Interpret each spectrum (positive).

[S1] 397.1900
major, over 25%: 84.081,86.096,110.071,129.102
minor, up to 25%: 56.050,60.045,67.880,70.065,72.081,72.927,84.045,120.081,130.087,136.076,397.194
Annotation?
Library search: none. Candidate ion formulas, none certain: C18H29N4O4S+ (score 0.24, explains 93%). Small ions: 136.076 C8H10NO+, 130.087 C6H12NO2+, 129.102 C6H13N2O+, 120.081 C8H10N+, 110.071 C5H8N3+, 86.096 C5H12N+, 84.081 C5H10N+, 84.045 C4H6NO+, 72.081 C4H10N+, 70.065 C4H8N+, 60.045 C2H6NO+. Possible markers: 136.076 (tyrosine immonium), 120.081 (phenylalanine immonium), 110.071 (histidine immonium). It comes off at 55 s.

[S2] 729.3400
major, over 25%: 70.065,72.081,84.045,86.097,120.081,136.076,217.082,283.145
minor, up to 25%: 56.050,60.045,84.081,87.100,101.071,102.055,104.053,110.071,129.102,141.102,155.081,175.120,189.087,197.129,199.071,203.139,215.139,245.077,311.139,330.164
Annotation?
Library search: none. Candidate ion formulas, none certain: C29H53N4O17+ (score 0.36, explains 100%). Small ions: 141.102 C7H13N2O+, 136.076 C8H10NO+, 129.102 C6H13N2O+, 120.081 C8H10N+, 110.071 C5H8N3+, 102.055 C4H8NO2+, 101.071 C4H9N2O+, 86.097 C5H12N+, 84.081 C5H10N+, 84.045 C4H6NO+, 72.081 C4H10N+, 70.065 C4H8N+, 60.045 C2H6NO+, 56.050 C3H6N+. Possible markers: 136.076 (tyrosine immonium), 120.081 (phenylalanine immonium), 110.071 (histidine immonium). It comes off at 181 s.

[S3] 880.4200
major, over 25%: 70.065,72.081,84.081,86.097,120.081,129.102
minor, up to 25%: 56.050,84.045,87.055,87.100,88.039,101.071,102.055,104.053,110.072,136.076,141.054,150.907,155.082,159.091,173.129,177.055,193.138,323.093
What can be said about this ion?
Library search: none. No formula scored well. Small ions: 173.129 C8H17N2O2+, 159.091 C10H11N2+, 155.082 C7H11N2O2+, 136.076 C8H10NO+, 129.102 C6H13N2O+, 120.081 C8H10N+, 110.072 C5H8N3+, 102.055 C4H8NO2+, 87.055 C3H7N2O+, 86.097 C5H12N+, 84.081 C5H10N+, 84.045 C4H6NO+, 72.081 C4H10N+, 70.065 C4H8N+, 56.050 C3H6N+. Possible markers: 136.076 (tyrosine immonium), 120.081 (phenylalanine immonium), 110.072 (histidine immonium). It comes off at 245 s.

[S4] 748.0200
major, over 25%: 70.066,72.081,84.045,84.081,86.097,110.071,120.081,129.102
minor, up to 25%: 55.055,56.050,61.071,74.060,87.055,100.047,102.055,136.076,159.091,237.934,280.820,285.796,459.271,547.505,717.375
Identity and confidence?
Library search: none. No formula scored well. Small ions: 159.091 C10H11N2+, 136.076 C8H10NO+, 120.081 C8H10N+, 110.071 C5H8N3+, 102.055 C4H8NO2+, 87.055 C3H7N2O+, 86.097 C5H12N+, 84.081 C5H10N+, 84.045 C4H6NO+, 74.060 C3H8NO+, 72.081 C4H10N+, 70.066 C4H8N+, 56.050 C3H6N+, 55.055 C4H7+. Possible markers: 136.076 (tyrosine immonium), 120.081 (phenylalanine immonium), 110.071 (histidine immonium). It comes off at 278 s.

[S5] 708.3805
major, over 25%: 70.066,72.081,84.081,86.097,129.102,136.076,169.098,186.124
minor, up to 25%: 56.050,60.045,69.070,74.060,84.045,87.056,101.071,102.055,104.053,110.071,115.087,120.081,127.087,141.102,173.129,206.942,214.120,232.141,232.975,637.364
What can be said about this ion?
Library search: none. No formula scored well. Small ions: 169.098 C8H13N2O2+, 141.102 C7H13N2O+, 136.076 C8H10NO+, 129.102 C6H13N2O+, 127.087 C6H11N2O+, 120.081 C8H10N+, 110.071 C5H8N3+, 101.071 C4H9N2O+, 87.056 C3H7N2O+, 86.097 C5H12N+, 84.081 C5H10N+, 84.045 C4H6NO+, 72.081 C4H10N+, 70.066 C4H8N+, 60.045 C2H6NO+, 56.050 C3H6N+. Possible markers: 136.076 (tyrosine immonium), 120.081 (phenylalanine immonium), 110.071 (histidine immonium). It comes off at 285 s.

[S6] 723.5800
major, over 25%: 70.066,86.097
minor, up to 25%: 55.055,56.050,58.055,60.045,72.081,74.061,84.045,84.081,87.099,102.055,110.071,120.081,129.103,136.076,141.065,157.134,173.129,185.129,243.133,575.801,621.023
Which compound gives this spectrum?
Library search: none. Candidate ion formulas, none certain: C42H80N2O5P+ (score 0.20, explains 87%). Small ions: 136.076 C8H10NO+, 129.103 C6H13N2O+, 120.081 C8H10N+, 110.071 C5H8N3+, 86.097 C5H12N+, 84.081 C5H10N+, 84.045 C4H6NO+, 72.081 C4H10N+, 70.066 C4H8N+, 60.045 C2H6NO+. Possible markers: 120.081 (phenylalanine immonium), 86.097 (leucine or isoleucine immonium), 84.081 (lysine or pipecolate immonium). It comes off at 289 s.

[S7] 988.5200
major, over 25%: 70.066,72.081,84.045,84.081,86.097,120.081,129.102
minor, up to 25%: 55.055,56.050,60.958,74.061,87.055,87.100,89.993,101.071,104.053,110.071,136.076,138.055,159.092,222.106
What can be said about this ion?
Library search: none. No formula scored well. Small ions: 159.092 C10H11N2+, 138.055 C7H8NO2+, 136.076 C8H10NO+, 120.081 C8H10N+, 110.071 C5H8N3+, 101.071 C4H9N2O+, 86.097 C5H12N+, 84.081 C5H10N+, 84.045 C4H6NO+, 74.061 C3H8NO+, 72.081 C4H10N+, 70.066 C4H8N+, 56.050 C3H6N+. Possible markers: 136.076 (tyrosine immonium), 120.081 (phenylalanine immonium), 86.097 (leucine or isoleucine immonium). It comes off at 300 s.

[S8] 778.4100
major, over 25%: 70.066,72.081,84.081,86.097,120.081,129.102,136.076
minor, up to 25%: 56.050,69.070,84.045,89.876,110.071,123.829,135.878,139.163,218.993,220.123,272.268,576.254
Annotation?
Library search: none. No formula scored well. Small ions: 136.076 C8H10NO+, 129.102 C6H13N2O+, 120.081 C8H10N+, 110.071 C5H8N3+, 86.097 C5H12N+, 84.081 C5H10N+, 84.045 C4H6NO+, 72.081 C4H10N+, 70.066 C4H8N+, 69.070 C5H9+, 56.050 C3H6N+. Possible markers: 136.076 (tyrosine immonium), 120.081 (phenylalanine immonium), 86.097 (leucine or isoleucine immonium). It comes off at 309 s.

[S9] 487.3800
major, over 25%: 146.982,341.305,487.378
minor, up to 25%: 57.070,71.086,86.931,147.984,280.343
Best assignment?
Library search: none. No formula scored well. Small ions: 71.086 C5H11+, 57.070 C4H9+. It comes off at 410 s.

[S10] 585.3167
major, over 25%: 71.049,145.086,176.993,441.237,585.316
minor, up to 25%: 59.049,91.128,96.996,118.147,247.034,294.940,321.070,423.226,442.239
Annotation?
Tentative composition C28H51NaO9P+. Another ion of the same compound would help confirm this. Estimated probability 0.83. It comes off at 452 s.
Annotated peaks: 59.049 = C3H7O+ | 71.049 = C4H7O+ | 145.086 = C7H13O3+ | 176.993 = C3H7NaO5P+ | 247.034 = C7H13NaO6P+ | 423.226 = C21H37NaO5P+ | 441.237 = C21H39NaO6P+ | 585.316 = C28H51NaO9P+ (precursor)

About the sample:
Sample origin: Mus musculus
Acquired on: Q Exactive
Extract: methanol-water (1:1)
Method: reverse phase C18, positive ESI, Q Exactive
Project: ABX 3D Mouse Plates 1-16
